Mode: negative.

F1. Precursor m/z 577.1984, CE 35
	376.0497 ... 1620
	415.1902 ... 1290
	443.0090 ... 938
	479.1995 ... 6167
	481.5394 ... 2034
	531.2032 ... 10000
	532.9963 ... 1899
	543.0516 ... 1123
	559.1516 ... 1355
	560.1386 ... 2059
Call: Tentative formulas, best first: C34H29N2O7- (40% of fragment height). RT = 24.6 min

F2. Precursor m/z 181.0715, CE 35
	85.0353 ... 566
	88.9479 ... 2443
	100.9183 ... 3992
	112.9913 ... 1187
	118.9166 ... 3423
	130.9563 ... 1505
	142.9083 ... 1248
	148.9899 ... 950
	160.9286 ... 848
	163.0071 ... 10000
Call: Ion formula probably C6H13O6-. Some main peaks are unassigned, so the spectrum may be mixed. The spectrum may be mixed. RT = 24.6 min

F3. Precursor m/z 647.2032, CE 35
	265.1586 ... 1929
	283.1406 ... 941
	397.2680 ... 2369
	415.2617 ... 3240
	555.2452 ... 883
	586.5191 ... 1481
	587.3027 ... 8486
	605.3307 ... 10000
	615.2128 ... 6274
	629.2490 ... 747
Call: Ion formula probably C24H39O20-. A better scan would help confirm this. Some main peaks are unassigned, so the spectrum may be mixed. RT = 24.7 min

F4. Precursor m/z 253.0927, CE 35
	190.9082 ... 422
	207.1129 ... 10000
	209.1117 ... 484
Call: Ion formula probably C9H17O8-. Some main peaks are unassigned, so the spectrum may be mixed. RT = 24.8 min

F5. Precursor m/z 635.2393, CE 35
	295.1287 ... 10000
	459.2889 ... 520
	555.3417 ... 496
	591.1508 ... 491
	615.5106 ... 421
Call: Tentative formulas, best first: C37H35N2O8- (34% of fragment height). RT = 25.0 min

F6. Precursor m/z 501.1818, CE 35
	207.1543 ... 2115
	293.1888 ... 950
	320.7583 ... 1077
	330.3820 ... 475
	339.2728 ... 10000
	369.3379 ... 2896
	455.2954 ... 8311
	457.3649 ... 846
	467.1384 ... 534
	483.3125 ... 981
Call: Ion formula probably C19H33O15-. This ion alone may not settle the call. Some main peaks are unassigned, so the spectrum may be mixed. RT = 25.0 min

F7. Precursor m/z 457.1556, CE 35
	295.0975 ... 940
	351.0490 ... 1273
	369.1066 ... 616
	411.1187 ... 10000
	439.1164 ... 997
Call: Not annotated. RT = 25.4 min

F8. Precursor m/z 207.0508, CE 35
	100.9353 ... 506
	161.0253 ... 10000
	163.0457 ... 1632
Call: Ion formula probably C7H11O7-. A better scan would help confirm this. Some main peaks are unassigned, so the spectrum may be mixed. RT = 25.6 min

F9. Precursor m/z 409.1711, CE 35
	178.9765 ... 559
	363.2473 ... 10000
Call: Ion formula probably C17H29O11-. A better scan would help confirm this. Some main peaks are unassigned, so the spectrum may be mixed. RT = 25.6 min

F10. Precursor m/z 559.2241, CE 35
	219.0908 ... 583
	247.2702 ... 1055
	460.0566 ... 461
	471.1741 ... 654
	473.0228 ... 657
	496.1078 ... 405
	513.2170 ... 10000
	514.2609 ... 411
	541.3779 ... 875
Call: Ion formula probably C22H39O16-. RT = 25.6 min.
Fragment ions: 513.2170 C21H37O14- (CH2O2 lost) | 471.1741 C18H31O14- (C4H8O2 lost)

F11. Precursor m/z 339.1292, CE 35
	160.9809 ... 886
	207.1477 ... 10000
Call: Ion formula probably C13H23O10-. This ion alone may not settle the call. Some main peaks are unassigned, so the spectrum may be mixed. RT = 25.9 min

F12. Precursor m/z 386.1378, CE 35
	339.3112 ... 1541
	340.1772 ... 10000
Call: Ion formula probably C14H25O12-. The selected precursor is its M+1 isotope peak. RT = 26.0 min

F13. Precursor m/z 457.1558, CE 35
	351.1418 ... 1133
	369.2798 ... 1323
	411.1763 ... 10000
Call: Ion formula probably C17H29O14-. A better scan would help confirm this. Some main peaks are unassigned, so the spectrum may be mixed. RT = 26.0 min

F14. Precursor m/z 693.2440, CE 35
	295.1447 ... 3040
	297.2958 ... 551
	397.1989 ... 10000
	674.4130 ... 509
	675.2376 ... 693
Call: Tentative formulas, best first: C39H37N2O10- (57% of fragment height). RT = 26.3 min

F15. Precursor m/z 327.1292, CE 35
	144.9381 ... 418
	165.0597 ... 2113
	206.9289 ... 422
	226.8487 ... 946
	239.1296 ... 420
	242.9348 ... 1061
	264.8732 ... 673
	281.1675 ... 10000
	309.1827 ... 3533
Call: Ion formula probably C12H23O10-. This ion alone may not settle the call. Some main peaks are unassigned, so the spectrum may be mixed. RT = 26.4 min

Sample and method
Listed for the study as a whole: Petroselinum crispum, blank sample
Mass spectrometer: LTQ-FT (Thermo Fisher Scientific)
Sample metadata: cultivar: Paramount; tissue: shoot; organism: Petroselinum crispum; treatment: cultivation shelf grown
Title: LC-MS analysis of parsley
